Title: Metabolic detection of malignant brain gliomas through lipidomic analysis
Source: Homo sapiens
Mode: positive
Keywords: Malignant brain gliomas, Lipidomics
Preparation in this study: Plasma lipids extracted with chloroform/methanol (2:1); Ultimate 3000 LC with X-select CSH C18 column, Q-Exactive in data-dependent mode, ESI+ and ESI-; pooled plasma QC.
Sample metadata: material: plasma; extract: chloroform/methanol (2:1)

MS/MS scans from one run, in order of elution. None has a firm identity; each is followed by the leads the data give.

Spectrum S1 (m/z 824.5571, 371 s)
60.082:4 86.097:16[C5H12N+] 125.000:10 184.074:100 824.557:16[precursor]
A weak lead: PC 36:2, C44H84NO8P, [M+K]+. This ion alone may not settle the call. (p = 0.54)

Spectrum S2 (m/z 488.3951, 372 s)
57.071:53[C4H9+] 59.061:4 67.055:6[C5H7+] 74.097:9 109.102:11[C8H13+] 127.112:43[C8H15O+] 327.253:100[C19H35O4+] 328.256:11
Tentative composition C27H54NO6+.

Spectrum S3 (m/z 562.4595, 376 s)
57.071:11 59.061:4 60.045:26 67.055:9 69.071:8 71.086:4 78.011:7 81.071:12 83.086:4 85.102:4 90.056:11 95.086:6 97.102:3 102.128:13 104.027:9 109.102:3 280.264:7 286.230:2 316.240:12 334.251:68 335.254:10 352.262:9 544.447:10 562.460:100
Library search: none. Tentative formulas, best first: C31H65NO5P+ 0.53. The first would be C31H64NO5P as [M+H]+. If C31H65NO5P+: peaks explained: 352.262 C17H39NO4P+, 334.251 C17H37NO3P+, 280.264 C18H34NO+, 109.102 C8H13+, 102.128 C6H16N+, 97.102 C7H13+, 95.086 C7H11+, 90.056 C3H8NO2+, 85.102 C6H13+, 83.086 C6H11+, 81.071 C6H9+, 71.086 C5H11+, 69.071 C5H9+, 67.055 C5H7+, 60.045 C2H6NO+, 57.071 C4H9+.

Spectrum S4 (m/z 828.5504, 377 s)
59.061:4 67.055:15[C5H7+] 69.071:4[C5H9+] 71.074:5 79.055:4 81.071:11[C6H9+] 86.097:63[C5H12N+] 91.055:4 93.071:3 95.086:6[C7H11+] 105.070:10[C8H9+] 107.086:3 109.102:3 119.086:4[C9H11+] 121.102:3 125.000:5 146.982:100[C2H5NaO4P+] 184.073:55 185.077:3 357.382:3 645.485:37 646.489:11 769.471:20 828.552:89[precursor]
Ion C46H80NNaO8P+, likely [M+Na]+ of C46H80NO8P; structure open. Class: Glycerophospholipids. (p = 0.84)

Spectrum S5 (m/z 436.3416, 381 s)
57.071:8[C4H9+] 71.086:14[C5H11+] 74.097:3 113.133:4 149.024:100[C8H5O3+] 150.027:3 167.034:17[C8H7O4+] 279.160:4
Ion C26H46NO4+, likely [M+NH4]+ of C26H42O4; structure open. Class: Benzene and substituted derivatives. (p = 0.93).
Possible structures for C26H42O4 [M+NH4]+ (probability): Dinonyl phthalate, CCCCCCCCCOC(=O)c1ccccc1C(=O)OCCCCCCCCC, p=0.11; Octyl decyl phthalate, CCCCCCCCCCOC(=O)c1ccccc1C(=O)OCCCCCCCC, p=0.05; 1-O-heptyl 2-O-undecyl benzene-1,2-dicarboxylate, CCCCCCCCCCCOC(=O)c1ccccc1C(=O)OCCCCCCC, p=0.04; bis(2-ethylheptyl) benzene-1,2-dicarboxylate, CCCCCC(CC)COC(=O)c1ccccc1C(=O)OCC(CC)CCCCC, p=0.03; other, p=0.77

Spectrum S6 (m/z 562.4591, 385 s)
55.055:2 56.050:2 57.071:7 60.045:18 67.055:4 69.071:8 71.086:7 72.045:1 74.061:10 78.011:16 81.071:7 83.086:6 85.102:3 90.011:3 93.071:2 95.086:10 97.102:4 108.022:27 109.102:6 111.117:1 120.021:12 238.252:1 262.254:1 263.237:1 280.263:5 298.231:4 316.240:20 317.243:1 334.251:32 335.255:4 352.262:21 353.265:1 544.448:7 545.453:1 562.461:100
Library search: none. Tentative formulas, best first: C31H65NO5P+ 0.53; C33H60N3O4+ 0.11. The first would be C31H64NO5P as [M+H]+. If C31H65NO5P+: fragments: 352.262 C17H39NO4P+, 334.251 C17H37NO3P+, 109.102 C8H13+, 97.102 C7H13+, 95.086 C7H11+, 93.071 C7H9+, 85.102 C6H13+, 83.086 C6H11+, 81.071 C6H9+, 74.061 C3H8NO+, 71.086 C5H11+, 69.071 C5H9+, 67.055 C5H7+, 60.045 C2H6NO+, 57.071 C4H9+, 56.050 C3H6N+, 55.055 C4H7+.

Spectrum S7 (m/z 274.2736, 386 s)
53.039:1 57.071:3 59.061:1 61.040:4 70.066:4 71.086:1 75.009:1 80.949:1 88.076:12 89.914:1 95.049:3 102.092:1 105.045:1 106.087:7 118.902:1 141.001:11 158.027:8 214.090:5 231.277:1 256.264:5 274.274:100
Composition C16H36NO2+; not identified further.

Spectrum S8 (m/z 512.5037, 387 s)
55.055:2[C4H7+] 57.071:30[C4H9+] 58.074:2 59.061:5 69.071:3[C5H9+] 70.066:7 71.086:40[C5H11+] 72.090:4 83.050:2[C5H7O+] 83.086:2[C6H11+] 85.102:23[C6H13+] 86.105:2 88.076:12 97.102:1 99.117:5[C7H15+] 101.060:14[C5H9O2+] 102.092:9 111.045:15[C6H7O2+] 111.117:3[C8H15+] 113.133:2[C8H17+] 127.148:2[C9H19+] 129.055:18[C6H9O3+] 130.058:1 147.065:11 228.232:41[C14H30NO+] 229.237:2 246.244:4[C14H32NO2+] 256.264:23[C16H34NO+] 257.267:1 283.263:20 311.259:10 311.295:39[C20H39O2+] 312.262:5 312.300:6 329.270:1 512.505:100[precursor]
Tentative composition C32H66NO3+. (p = 0.70)

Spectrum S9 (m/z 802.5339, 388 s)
57.071:5[C4H9+] 59.061:11 67.055:9[C5H7+] 71.074:4 71.086:8[C5H11+] 79.055:3 81.071:4[C6H9+] 85.102:3 86.097:60[C5H12N+] 91.055:10[C7H7+] 93.071:3 95.086:5[C7H11+] 146.982:96[C2H5NaO4P+] 184.073:54 219.174:19[C13H24NaO+] 313.275:10[C19H37O3+] 413.266:10 481.938:3 487.217:4 619.469:34 620.473:11 743.461:24 744.017:3 744.460:5[C40H68NNaO8P+] 802.536:100[precursor]
Composition C44H78NNaO8P+; not identified further. Class: Glycerophospholipids. (p = 0.97)

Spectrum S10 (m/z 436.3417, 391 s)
57.071:8[C4H9+] 71.086:18[C5H11+] 149.024:100[C8H5O3+] 150.027:4 167.034:18[C8H7O4+] 279.159:5
Ion C26H46NO4+, likely [M+NH4]+ of C26H42O4; structure open. Class: Benzene and substituted derivatives. (p = 0.93).
Possible structures for C26H42O4 [M+NH4]+ (probability): Dinonyl phthalate, CCCCCCCCCOC(=O)c1ccccc1C(=O)OCCCCCCCCC, p=0.11; Octyl decyl phthalate, CCCCCCCCCCOC(=O)c1ccccc1C(=O)OCCCCCCCC, p=0.05; 1-O-heptyl 2-O-undecyl benzene-1,2-dicarboxylate, CCCCCCCCCCCOC(=O)c1ccccc1C(=O)OCCCCCCC, p=0.04; bis(2-ethylheptyl) benzene-1,2-dicarboxylate, CCCCCC(CC)COC(=O)c1ccccc1C(=O)OCC(CC)CCCCC, p=0.03; other, p=0.77

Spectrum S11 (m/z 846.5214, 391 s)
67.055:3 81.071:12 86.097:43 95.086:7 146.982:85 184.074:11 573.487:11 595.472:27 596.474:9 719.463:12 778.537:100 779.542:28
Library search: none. Formula: undetermined. Small ions: 95.086 C7H11+, 86.097 C5H12N+, 81.071 C6H9+.

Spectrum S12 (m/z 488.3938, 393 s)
57.071:51[C4H9+] 67.055:6[C5H7+] 74.097:8 109.102:13[C8H13+] 127.112:44[C8H15O+] 327.253:100[C19H35O4+] 328.256:9
Tentative composition C27H54NO6+.

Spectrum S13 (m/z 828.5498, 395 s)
86.097:27[C5H12N+] 125.000:10[C2H6O4P+] 146.982:22 184.074:100[C5H15NO4P+] 185.077:11 645.485:7 769.553:9 770.563:6 828.552:18[precursor]
Probably PC 40:9, C48H78NO8P, as [M+H]+. (p = 0.84)

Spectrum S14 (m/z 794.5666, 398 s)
60.082:3 86.097:19[C5H12N+] 125.000:9[C2H6O4P+] 184.074:100[C5H15NO4P+] 185.077:3 794.572:11[precursor]
Tentative composition C45H81NO8P+. (p = 0.62)

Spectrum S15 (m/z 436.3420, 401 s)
57.071:7[C4H9+] 71.086:18[C5H11+] 113.133:3 149.024:100[C8H5O3+] 150.027:4 167.034:13[C8H7O4+] 279.160:6[C16H23O4+] 391.285:3
Ion C26H46NO4+, likely [M+NH4]+ of C26H42O4; structure open. Class: Benzene and substituted derivatives. (p = 0.93).
Possible structures for C26H42O4 [M+NH4]+ (probability): Dinonyl phthalate, CCCCCCCCCOC(=O)c1ccccc1C(=O)OCCCCCCCCC, p=0.11; Octyl decyl phthalate, CCCCCCCCCCOC(=O)c1ccccc1C(=O)OCCCCCCCC, p=0.05; 1-O-heptyl 2-O-undecyl benzene-1,2-dicarboxylate, CCCCCCCCCCCOC(=O)c1ccccc1C(=O)OCCCCCCC, p=0.04; bis(2-ethylheptyl) benzene-1,2-dicarboxylate, CCCCCC(CC)COC(=O)c1ccccc1C(=O)OCC(CC)CCCCC, p=0.03; other, p=0.77

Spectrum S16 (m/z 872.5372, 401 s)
67.055:5[C5H7+] 69.071:4 81.071:7[C6H9+] 86.097:36[C5H12N+] 91.055:3 91.935:5 93.071:4 95.086:7[C7H11+] 109.102:4[C8H13+] 146.982:70[C2H5NaO4P+] 154.922:3 184.073:13 309.357:3 550.208:4 595.315:3 599.509:6 621.485:24 745.470:4 804.551:100 805.551:27
Tentative composition C47H80NNaO10P+. This ion alone may not settle the call. (p = 0.53)
